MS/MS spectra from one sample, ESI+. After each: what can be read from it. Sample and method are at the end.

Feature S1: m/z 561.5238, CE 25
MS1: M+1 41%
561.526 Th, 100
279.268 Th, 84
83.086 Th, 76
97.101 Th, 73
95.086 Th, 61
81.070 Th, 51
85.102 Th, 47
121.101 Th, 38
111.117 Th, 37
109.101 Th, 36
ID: Likely formula C37H68O3 ([M+H]+, ion C37H69O3+). Observed at 17.9 min.
Peak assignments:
81.070 = C6H9+
83.086 = C6H11+
85.102 = C6H13+
95.086 = C7H11+
97.101 = C7H13+
109.101 = C8H13+
111.117 = C8H15+
121.101 = C9H13+
279.268 = C19H35O+
561.526 = C37H69O3+ precursor

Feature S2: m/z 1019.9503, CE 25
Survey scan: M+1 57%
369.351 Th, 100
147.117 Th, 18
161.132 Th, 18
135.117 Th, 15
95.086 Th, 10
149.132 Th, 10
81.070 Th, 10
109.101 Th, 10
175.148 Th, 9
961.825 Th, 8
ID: Low-mass fragments fit 161.132 C12H17+, 149.132 C11H17+, 147.117 C11H15+, 135.117 C10H15+, 109.101 C8H13+, 95.086 C7H11+, 81.070 C6H9+. No confident formula. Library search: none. Observed at 17.9 min.

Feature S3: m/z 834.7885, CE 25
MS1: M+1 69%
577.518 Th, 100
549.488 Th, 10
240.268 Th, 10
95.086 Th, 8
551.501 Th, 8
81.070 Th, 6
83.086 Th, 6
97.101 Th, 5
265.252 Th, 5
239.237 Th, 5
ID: Tentative composition C53H104NO5+. Observed at 18.0 min.
Peak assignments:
81.070 = C6H9+
83.086 = C6H11+
95.086 = C7H11+
97.101 = C7H13+
239.237 = C16H31O+
240.268 = C16H34N+
265.252 = C18H33O+
549.488 = C35H65O4+
577.518 = C37H69O4+

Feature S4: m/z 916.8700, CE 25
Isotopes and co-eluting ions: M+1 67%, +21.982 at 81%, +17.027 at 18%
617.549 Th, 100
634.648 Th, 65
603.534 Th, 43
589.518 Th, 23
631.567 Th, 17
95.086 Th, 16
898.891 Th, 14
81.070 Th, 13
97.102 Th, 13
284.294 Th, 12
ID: Low-mass fragments fit 97.102 C7H13+, 95.086 C7H11+, 81.070 C6H9+. No confident formula. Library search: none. Observed at 18.0 min.

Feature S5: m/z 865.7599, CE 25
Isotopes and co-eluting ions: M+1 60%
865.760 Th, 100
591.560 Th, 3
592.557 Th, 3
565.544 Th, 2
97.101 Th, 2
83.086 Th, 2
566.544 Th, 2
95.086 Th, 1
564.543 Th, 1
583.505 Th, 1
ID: Tentative composition C55H102NaO5+. Another ion of the same compound would help confirm this. Observed at 17.9 min.
Peak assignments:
83.086 = C6H11+
95.086 = C7H11+
97.101 = C7H13+
566.544 = C40H70O+•
583.505 = C37H68NaO3+
592.557 = C40H73NaO+•
865.760 = C55H102NaO5+ precursor

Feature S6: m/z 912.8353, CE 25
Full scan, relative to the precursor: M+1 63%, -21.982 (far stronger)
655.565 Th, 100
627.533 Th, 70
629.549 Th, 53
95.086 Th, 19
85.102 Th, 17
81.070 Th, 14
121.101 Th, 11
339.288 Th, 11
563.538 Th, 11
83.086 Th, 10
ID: Tentative composition C59H110NO5+. Observed at 18.0 min.
Peak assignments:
81.070 = C6H9+
83.086 = C6H11+
85.102 = C6H13+
95.086 = C7H11+
121.101 = C9H13+
563.538 = C37H71O3+
627.533 = C41H71O4+
629.549 = C41H73O4+
655.565 = C43H75O4+

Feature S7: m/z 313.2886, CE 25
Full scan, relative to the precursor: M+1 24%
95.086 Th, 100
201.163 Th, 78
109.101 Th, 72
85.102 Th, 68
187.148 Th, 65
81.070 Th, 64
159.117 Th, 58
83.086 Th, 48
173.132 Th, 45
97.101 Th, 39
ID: Ranked ion formulas (unconfirmed): C23H37+ (88% of fragment height). Under C23H37+: fragment formulas: 201.163 C15H21+, 187.148 C14H19+, 173.132 C13H17+, 159.117 C12H15+, 109.101 C8H13+, 97.101 C7H13+, 95.086 C7H11+, 85.102 C6H13+, 83.086 C6H11+, 81.070 C6H9+. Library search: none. Observed at 17.9 min.

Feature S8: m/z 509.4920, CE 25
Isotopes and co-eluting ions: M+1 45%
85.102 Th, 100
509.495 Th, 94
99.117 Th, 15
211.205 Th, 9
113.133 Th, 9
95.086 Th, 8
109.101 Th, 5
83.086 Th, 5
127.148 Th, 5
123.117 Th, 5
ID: Tentative composition C33H65O3+. Observed at 18.0 min.
Peak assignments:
83.086 = C6H11+
85.102 = C6H13+
95.086 = C7H11+
99.117 = C7H15+
109.101 = C8H13+
113.133 = C8H17+
123.117 = C9H15+
127.148 = C9H19+
211.205 = C14H27O+
509.495 = C33H65O3+ precursor

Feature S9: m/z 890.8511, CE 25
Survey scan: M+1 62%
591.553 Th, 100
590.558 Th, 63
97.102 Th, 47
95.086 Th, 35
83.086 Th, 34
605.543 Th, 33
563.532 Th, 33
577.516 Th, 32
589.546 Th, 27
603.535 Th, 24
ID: Tentative composition C57H112NO5+. Observed at 18.0 min.

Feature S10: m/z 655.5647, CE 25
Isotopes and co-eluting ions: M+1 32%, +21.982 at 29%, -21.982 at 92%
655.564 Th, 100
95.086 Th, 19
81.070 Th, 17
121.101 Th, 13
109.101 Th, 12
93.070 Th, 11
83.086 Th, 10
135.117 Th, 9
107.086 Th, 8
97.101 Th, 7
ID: Tentative composition C43H75O4+. Observed at 18.0 min.
Peak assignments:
81.070 = C6H9+
83.086 = C6H11+
93.070 = C7H9+
95.086 = C7H11+
97.101 = C7H13+
107.086 = C8H11+
109.101 = C8H13+
121.101 = C9H13+
135.117 = C10H15+
655.564 = C43H75O4+ precursor

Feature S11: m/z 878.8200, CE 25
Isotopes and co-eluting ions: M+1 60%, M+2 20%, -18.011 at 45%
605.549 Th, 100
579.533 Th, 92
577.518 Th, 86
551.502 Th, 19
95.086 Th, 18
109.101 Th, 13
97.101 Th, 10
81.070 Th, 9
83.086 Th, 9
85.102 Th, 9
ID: Low-mass fragments fit 109.101 C8H13+, 97.101 C7H13+, 95.086 C7H11+, 85.102 C6H13+, 83.086 C6H11+, 81.070 C6H9+. No confident formula. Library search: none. Observed at 17.9 min.

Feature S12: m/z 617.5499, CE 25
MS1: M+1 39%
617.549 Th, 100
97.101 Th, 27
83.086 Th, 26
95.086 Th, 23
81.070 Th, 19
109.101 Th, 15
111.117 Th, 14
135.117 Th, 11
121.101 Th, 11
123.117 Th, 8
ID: Tentative composition C40H73O4+. Observed at 17.9 min.
Peak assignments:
81.070 = C6H9+
83.086 = C6H11+
95.086 = C7H11+
97.101 = C7H13+
109.101 = C8H13+
111.117 = C8H15+
121.101 = C9H13+
123.117 = C9H15+
135.117 = C10H15+
617.549 = C40H73O4+ precursor

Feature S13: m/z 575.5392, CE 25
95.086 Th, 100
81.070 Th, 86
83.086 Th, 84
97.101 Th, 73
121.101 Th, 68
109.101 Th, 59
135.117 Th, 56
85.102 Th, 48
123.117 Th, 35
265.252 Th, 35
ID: Tentative composition C38H71O3+. The spectrum may be mixed. Observed at 17.9 min.
Peak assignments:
81.070 = C6H9+
83.086 = C6H11+
85.102 = C6H13+
95.086 = C7H11+
97.101 = C7H13+
109.101 = C8H13+
121.101 = C9H13+
123.117 = C9H15+
135.117 = C10H15+
265.252 = C18H33O+

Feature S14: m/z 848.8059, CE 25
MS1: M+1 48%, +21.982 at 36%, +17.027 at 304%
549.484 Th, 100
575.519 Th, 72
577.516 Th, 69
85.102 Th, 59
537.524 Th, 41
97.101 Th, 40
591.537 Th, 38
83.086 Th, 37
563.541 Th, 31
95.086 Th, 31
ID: Tentative composition C54H106NO5+. Observed at 17.9 min.

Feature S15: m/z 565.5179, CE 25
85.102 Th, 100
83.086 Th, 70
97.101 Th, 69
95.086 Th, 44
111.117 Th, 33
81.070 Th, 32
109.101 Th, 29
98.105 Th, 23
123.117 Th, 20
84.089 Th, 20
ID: Tentative composition C36H69O4+. The spectrum may be mixed. Observed at 17.9 min.
Peak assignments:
81.070 = C6H9+
83.086 = C6H11+
85.102 = C6H13+
95.086 = C7H11+
97.101 = C7H13+
109.101 = C8H13+
111.117 = C8H15+
123.117 = C9H15+

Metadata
Sample origin: Homo sapiens
Mass spectrometer: ABI Sciex 6600 TripleTOF
Strain: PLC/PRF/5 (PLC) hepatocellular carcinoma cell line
Genotype: circLARP2 knockout
Material: Cultured cells
Run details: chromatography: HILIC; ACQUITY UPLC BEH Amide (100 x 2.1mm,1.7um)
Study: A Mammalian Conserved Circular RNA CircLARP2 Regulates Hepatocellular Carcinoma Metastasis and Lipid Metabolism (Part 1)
